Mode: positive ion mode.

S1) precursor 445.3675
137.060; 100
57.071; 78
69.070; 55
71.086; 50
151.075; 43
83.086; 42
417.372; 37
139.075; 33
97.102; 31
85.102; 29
Small ions: 97.102 C7H13+, 85.102 C6H13+, 83.086 C6H11+, 71.086 C5H11+, 69.070 C5H9+. RT 8.8 min.

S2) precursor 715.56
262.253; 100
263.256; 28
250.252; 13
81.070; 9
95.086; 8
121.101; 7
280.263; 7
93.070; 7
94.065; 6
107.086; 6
Small ions: 107.086 C8H11+, 95.086 C7H11+, 94.065 C6H8N+, 93.070 C7H9+, 81.070 C6H9+. RT 8.9 min.

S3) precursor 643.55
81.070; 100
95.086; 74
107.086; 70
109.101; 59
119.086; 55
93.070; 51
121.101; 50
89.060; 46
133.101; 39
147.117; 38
Small ions: 147.117 C11H15+, 119.086 C9H11+, 109.101 C8H13+, 107.086 C8H11+, 95.086 C7H11+, 93.070 C7H9+, 89.060 C4H9O2+, 81.070 C6H9+. Often a marker: 89.060 (polyethylene glycol unit); isomers are possible. RT 8.9 min.

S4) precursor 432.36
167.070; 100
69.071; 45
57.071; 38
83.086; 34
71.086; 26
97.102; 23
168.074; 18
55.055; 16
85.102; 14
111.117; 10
Small ions: 111.117 C8H15+, 97.102 C7H13+, 85.102 C6H13+, 83.086 C6H11+, 71.086 C5H11+, 69.071 C5H9+. RT 8.9 min.

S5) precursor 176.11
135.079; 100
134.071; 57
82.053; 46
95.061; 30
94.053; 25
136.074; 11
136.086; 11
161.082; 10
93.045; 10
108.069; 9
Unassigned. RT 8.9 min.

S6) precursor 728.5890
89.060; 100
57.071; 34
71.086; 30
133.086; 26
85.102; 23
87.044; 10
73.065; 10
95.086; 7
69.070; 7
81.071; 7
Small ions: 95.086 C7H11+, 89.060 C4H9O2+, 87.044 C4H7O2+, 85.102 C6H13+, 81.071 C6H9+, 73.065 C4H9O+, 71.086 C5H11+, 69.070 C5H9+. Often a marker: 89.060 (polyethylene glycol unit); isomers are possible. RT 8.9 min.

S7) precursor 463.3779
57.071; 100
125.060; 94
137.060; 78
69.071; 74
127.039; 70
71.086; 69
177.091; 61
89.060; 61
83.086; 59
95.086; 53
Small ions: 127.039 C6H7O3+, 125.060 C7H9O2+, 95.086 C7H11+, 89.060 C4H9O2+, 83.086 C6H11+, 71.086 C5H11+, 69.071 C5H9+. Often a marker: 89.060 (polyethylene glycol unit); isomers are possible. RT 8.8 min.

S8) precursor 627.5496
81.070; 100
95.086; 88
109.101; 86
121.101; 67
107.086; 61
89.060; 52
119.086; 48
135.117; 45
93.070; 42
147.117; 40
Small ions: 135.117 C10H15+, 119.086 C9H11+, 109.101 C8H13+, 107.086 C8H11+, 95.086 C7H11+, 93.070 C7H9+, 89.060 C4H9O2+, 81.070 C6H9+. Often a marker: 89.060 (polyethylene glycol unit); isomers are possible. RT 8.8 min.

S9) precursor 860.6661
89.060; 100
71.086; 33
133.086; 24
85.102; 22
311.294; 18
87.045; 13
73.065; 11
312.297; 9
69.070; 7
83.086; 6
Small ions: 89.060 C4H9O2+, 87.045 C4H7O2+, 85.102 C6H13+, 83.086 C6H11+, 73.065 C4H9O+, 71.086 C5H11+, 69.070 C5H9+. Often a marker: 89.060 (polyethylene glycol unit); isomers are possible. RT 8.9 min.

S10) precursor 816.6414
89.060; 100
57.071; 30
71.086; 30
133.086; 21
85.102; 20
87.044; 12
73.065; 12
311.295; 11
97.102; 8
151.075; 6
Small ions: 97.102 C7H13+, 89.060 C4H9O2+, 87.044 C4H7O2+, 85.102 C6H13+, 73.065 C4H9O+, 71.086 C5H11+. Often a marker: 89.060 (polyethylene glycol unit); isomers are possible. RT 8.9 min.

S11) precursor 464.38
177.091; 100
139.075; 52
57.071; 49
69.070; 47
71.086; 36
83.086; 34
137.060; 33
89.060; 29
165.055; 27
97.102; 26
Small ions: 97.102 C7H13+, 89.060 C4H9O2+, 83.086 C6H11+, 71.086 C5H11+, 69.070 C5H9+. Often a marker: 89.060 (polyethylene glycol unit); isomers are possible. RT 8.8 min.

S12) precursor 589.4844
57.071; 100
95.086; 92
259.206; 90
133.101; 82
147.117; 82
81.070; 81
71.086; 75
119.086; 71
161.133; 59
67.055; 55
Small ions: 161.133 C12H17+, 147.117 C11H15+, 119.086 C9H11+, 95.086 C7H11+, 81.070 C6H9+, 71.086 C5H11+. RT 8.9 min.

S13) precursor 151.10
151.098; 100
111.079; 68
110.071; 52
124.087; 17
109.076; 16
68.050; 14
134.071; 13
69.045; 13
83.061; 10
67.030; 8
Small ions: 110.071 C5H8N3+, 109.076 C6H9N2+, 83.061 C4H7N2+, 69.045 C3H5N2+, 68.050 C4H6N+, 67.030 C3H3N2+. Often a marker: 110.071 (histidine immonium); isomers are possible. RT 8.8 min.

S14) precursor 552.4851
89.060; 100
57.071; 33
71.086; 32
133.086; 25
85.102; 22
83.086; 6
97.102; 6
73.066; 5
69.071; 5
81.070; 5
Small ions: 97.102 C7H13+, 89.060 C4H9O2+, 85.102 C6H13+, 83.086 C6H11+, 73.066 C4H9O+, 71.086 C5H11+. Often a marker: 89.060 (polyethylene glycol unit); isomers are possible. RT 8.8 min.

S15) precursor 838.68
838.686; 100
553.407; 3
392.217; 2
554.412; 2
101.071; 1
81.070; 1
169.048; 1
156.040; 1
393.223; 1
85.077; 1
Small ions: 101.071 C4H9N2O+, 85.077 C4H9N2+, 81.070 C6H9+. RT 8.9 min.

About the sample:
Source: Euphorbiaceae
Acquired on: Q-Exactive Plus
Study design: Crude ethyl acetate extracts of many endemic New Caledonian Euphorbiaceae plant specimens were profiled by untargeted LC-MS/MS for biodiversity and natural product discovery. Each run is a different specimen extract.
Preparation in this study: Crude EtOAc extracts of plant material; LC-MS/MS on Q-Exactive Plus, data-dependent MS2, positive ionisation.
Extract: ethyl acetate
Method: Q-Exactive Plus, ddMS2, positive mode
Setting: New Caledonia
Material: plant crude extract
Title: New Caledonian Euphorbiaceae part2
